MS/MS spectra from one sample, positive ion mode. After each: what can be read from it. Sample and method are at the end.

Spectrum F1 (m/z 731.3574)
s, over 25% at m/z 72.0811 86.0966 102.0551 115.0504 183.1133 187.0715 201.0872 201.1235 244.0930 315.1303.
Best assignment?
Ion C30H51N8O13+, likely [M+H]+ of C30H50N8O13; structure open. (p = 0.84). Observed at 2.2 min.

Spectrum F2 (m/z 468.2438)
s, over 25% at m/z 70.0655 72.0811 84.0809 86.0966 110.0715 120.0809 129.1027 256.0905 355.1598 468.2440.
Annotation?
Ion C19H35N5NaO7+, likely [M+Na]+ of C19H35N5O7; structure open. Another ion of the same compound would help confirm this. (p = 0.88). Observed at 2.2 min.

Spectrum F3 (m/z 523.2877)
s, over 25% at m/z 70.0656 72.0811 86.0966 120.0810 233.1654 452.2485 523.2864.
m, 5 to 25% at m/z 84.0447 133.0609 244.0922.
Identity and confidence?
Best ion formula, uncertain: C22H40N6NaO7+. Another ion of the same compound would help confirm this. (p = 0.63). Observed at 2.2 min.

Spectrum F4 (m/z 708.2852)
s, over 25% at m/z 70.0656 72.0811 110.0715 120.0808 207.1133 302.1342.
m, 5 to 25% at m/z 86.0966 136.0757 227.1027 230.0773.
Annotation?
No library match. Formula: undetermined. Small ions: 136.0757 C8H10NO+, 120.0808 C8H10N+, 110.0715 C5H8N3+, 86.0966 C5H12N+, 72.0811 C4H10N+, 70.0656 C4H8N+. Possible markers: 136.0757 (tyrosine immonium), 120.0808 (phenylalanine immonium), 110.0715 (histidine immonium). Observed at 2.2 min.

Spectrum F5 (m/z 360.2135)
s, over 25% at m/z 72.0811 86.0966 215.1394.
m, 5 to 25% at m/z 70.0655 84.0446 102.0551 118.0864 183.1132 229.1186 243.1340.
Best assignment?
Ion C16H30N3O6+, likely [M+H]+ of C16H29N3O6; structure open. (p = 0.97). Observed at 2.2 min.
Ranked candidates for C16H29N3O6 [M+H]+: Val-Glu-Ile, CCC(C)C(NC(=O)C(CCC(=O)O)NC(=O)C(N)C(C)C)C(=O)O: 0.07 | Glu-Val-Ile, CCC(C)C(NC(=O)C(NC(=O)C(N)CCC(=O)O)C(C)C)C(=O)O: 0.03 | not listed: 0.90

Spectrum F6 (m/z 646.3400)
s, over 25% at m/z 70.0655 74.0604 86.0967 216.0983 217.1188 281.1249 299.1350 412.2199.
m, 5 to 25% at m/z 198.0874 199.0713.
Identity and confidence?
Best ion formula, uncertain: C27H48N7O11+. (p = 0.58). Observed at 2.2 min.

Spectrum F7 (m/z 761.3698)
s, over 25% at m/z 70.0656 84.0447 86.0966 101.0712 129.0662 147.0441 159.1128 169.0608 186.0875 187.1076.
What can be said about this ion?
Ion C31H53N8O14+, likely [M+H]+ of C31H52N8O14; structure open. A better scan would help confirm this. (p = 0.74). Observed at 2.2 min.

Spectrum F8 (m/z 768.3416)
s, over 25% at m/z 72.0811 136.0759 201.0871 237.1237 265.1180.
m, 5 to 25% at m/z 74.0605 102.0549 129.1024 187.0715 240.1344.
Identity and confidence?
Ion C33H50N7O14+, likely [M+H]+ of C33H49N7O14; structure open. Class: Polypeptides. (p = 0.89). Observed at 2.2 min.
Ranked candidates for C33H49N7O14 [M+H]+: CC(NC(=O)C(CCC(=O)O)NC(=O)C(NC(=O)CNC(=O)C(CCC(=O)O)NC(=O)C(Cc1ccc(O)cc1)NC(=O)C(N)C(C)O)C(C)C)C(=O)O (in silico): 0.17 | not listed: 0.83

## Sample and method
Source: Mus musculus
Instrument: Q Exactive
Study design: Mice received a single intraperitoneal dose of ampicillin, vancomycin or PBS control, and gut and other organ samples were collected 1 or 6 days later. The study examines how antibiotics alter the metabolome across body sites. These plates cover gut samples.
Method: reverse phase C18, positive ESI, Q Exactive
Extract: methanol-water (1:1)
Project: ABX 3D Mouse Plates 1-16
